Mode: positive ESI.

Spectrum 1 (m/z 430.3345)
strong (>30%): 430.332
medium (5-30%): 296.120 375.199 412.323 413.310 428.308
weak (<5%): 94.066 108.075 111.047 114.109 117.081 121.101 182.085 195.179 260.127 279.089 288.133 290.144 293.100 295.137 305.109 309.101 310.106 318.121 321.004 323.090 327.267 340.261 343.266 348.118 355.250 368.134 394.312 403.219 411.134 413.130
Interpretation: Neutral losses: H2O to 412.323, 2 H2O to 394.312. Fragments with one fitting formula: 121.101 C9H13+, 94.066 C6H8N+. Retention 725 s.

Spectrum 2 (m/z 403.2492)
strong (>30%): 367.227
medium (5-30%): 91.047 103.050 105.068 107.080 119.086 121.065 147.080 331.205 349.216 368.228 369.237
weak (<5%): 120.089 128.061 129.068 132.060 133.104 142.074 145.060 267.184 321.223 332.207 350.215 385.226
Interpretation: Likely formula C24H34O5 ([M+H]+, ion C24H35O5+). Class: Steroids and steroid derivatives. Retention 729 s.
Assigned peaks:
  m/z 367.227 C24H31O3+ (2 H2O lost)
  m/z 349.216 C24H29O2+ (3 H2O lost)
  m/z 331.205 C24H27O+ (H8O4 lost)
  m/z 147.080 C10H11O+
  m/z 121.065 C8H9O+
  m/z 119.086 C9H11+
  m/z 105.068 C8H9+

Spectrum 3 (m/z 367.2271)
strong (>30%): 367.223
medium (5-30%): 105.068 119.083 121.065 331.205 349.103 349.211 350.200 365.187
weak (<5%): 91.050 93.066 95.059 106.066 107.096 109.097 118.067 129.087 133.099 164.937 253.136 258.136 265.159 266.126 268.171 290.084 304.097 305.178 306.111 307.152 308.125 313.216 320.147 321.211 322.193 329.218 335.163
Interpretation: Composition C24H31O3+; not identified further. Possibly formed in the source. Retention 732 s.

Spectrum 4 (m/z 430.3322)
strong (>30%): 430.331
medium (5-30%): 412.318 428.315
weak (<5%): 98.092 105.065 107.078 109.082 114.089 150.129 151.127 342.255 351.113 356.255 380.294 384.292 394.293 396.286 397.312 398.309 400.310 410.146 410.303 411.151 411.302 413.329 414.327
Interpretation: Best ion formula, uncertain: C27H44NO3+. Retention 741 s.

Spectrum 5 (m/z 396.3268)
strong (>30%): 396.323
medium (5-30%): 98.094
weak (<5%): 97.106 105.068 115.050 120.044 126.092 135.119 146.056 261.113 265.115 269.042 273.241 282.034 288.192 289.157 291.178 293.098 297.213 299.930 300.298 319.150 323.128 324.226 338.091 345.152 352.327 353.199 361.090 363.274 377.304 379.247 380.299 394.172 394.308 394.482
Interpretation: Composition C27H42NO+; not identified further. This scan alone may not settle the call. Retention 772 s.

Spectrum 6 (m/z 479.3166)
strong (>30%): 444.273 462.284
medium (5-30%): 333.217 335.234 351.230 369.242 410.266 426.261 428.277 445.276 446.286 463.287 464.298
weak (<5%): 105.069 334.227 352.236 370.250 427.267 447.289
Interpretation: Best ion formula, uncertain: C26H43N2O6+. Retention 779 s.
Assigned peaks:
  m/z 462.284 C26H40NO6+ (NH3 lost)
  m/z 444.273 C26H38NO5+ (H2O + NH3 lost)
  m/z 426.261 C26H36NO4+ (2 H2O + NH3 lost)
  m/z 369.242 C24H33O3+
  m/z 351.230 C24H31O2+

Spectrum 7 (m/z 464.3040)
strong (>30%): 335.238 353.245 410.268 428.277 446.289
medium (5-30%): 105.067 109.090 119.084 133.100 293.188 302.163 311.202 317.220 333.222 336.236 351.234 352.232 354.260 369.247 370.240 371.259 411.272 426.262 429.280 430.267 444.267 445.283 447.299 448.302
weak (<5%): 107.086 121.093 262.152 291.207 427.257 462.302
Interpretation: Likely formula C26H41NO6 ([M+H]+, ion C26H42NO6+). Retention 786 s.
Assigned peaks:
  m/z 446.289 C26H40NO5+ (H2O lost)
  m/z 428.277 C26H38NO4+ (2 H2O lost)
  m/z 410.268 C26H36NO3+ (3 H2O lost)
  m/z 371.259 C24H35O3+ (C2H7NO3 lost)
  m/z 370.240 C23H32NO3+ (C3H10O3 lost)
  m/z 354.260 C20H36NO4+
  m/z 353.245 C24H33O2+
  m/z 351.234 C24H31O2+
  m/z 336.236 C16H34NO6+
  m/z 133.100 C10H13+
  m/z 119.084 C9H11+
  m/z 107.086 C8H11+
Chance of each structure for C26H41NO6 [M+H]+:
  7-oxo-glycodeoxycholate, CC(CCC(=O)NCC(=O)O)C1CCC2C3C(=O)CC4CC(O)CCC4(C)C3CC(O)C12C (0.17)
  none of these (0.83)

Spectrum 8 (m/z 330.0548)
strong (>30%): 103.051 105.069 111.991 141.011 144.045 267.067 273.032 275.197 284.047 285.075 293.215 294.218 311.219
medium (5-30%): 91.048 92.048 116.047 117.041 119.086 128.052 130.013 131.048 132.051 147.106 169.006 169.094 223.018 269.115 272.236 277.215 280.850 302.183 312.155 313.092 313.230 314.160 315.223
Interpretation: Tentative formulas, best first: C15H12N3O4S+, score 0.66. If right, neutral C15H11N3O4S, [M+H]+. If C15H12N3O4S+: fragments: 284.047 C14H10N3O2S+, 273.032 C13H9N2O3S+, 169.006 C6H5N2O2S+, 144.045 C9H6NO+, 141.011 C5H5N2OS+, 131.048 C9H7O+, 130.013 C4H4NO4+, 92.048 C6H6N+. Neutral losses: CH2O2 to 284.047. Retention 790 s.

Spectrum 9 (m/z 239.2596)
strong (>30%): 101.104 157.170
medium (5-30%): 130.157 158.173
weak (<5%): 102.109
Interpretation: No annotation. Retention 809 s.

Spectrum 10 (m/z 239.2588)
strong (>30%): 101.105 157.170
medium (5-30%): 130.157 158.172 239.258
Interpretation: Not annotated. Retention 810 s.

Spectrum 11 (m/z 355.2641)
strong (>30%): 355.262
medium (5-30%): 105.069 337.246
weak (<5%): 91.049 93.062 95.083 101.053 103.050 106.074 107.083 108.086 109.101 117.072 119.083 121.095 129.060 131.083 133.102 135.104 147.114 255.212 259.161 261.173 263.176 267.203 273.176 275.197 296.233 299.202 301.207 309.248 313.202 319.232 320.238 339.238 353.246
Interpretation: Best ion formula, uncertain: C24H35O2+. This scan alone may not settle the call. Retention 814 s.

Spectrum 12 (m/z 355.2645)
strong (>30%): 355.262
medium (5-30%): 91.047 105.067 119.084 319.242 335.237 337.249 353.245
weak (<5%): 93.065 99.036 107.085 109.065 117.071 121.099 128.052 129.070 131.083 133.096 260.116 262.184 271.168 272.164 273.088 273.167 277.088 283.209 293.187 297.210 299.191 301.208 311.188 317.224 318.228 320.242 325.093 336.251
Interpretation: Best ion formula, uncertain: C24H35O2+. Retention 817 s.

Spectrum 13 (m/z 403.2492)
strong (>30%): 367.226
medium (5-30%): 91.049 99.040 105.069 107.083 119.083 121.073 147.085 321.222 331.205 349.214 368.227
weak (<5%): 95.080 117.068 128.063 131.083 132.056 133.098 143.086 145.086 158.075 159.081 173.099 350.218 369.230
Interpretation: Likely formula C24H34O5 ([M+H]+, ion C24H35O5+). Retention 820 s.
Assigned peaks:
  m/z 367.226 C24H31O3+ (2 H2O lost)
  m/z 349.214 C24H29O2+ (3 H2O lost)
  m/z 331.205 C24H27O+ (H8O4 lost)
  m/z 321.222 C23H29O+ (CH6O4 lost)
  m/z 159.081 C11H11O+
  m/z 119.083 C9H11+
  m/z 117.068 C9H9+
  m/z 105.069 C8H9+

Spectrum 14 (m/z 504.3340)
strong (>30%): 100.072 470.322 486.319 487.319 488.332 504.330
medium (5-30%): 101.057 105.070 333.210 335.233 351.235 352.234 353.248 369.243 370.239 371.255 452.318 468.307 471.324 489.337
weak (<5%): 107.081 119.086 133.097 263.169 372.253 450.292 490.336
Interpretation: Best ion formula, uncertain: C29H46NO6+. Retention 832 s.

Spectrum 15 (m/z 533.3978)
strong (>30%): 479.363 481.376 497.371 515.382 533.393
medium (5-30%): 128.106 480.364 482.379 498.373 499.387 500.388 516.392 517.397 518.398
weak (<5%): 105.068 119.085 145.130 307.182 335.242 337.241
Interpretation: Likely formula C31H52N2O5 ([M+H]+, ion C31H53N2O5+). Retention 887 s.

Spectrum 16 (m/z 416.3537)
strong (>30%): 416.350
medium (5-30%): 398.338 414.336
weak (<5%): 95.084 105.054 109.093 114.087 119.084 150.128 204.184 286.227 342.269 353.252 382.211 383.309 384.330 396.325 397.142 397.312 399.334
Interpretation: Best ion formula, uncertain: C27H46NO2+. This scan alone may not settle the call. Retention 891 s.

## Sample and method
Source: Streptomyces
MS platform: micrOTOF-Q II
Preparation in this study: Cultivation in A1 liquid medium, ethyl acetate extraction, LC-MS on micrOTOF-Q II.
Extract: ethyl acetate
Material: bacterial culture extract
Strain: BRB-033
Method: micrOTOF-Q II
Medium: A1 liquid medium
Data set: Marine Bacteria from Sao / Brazil
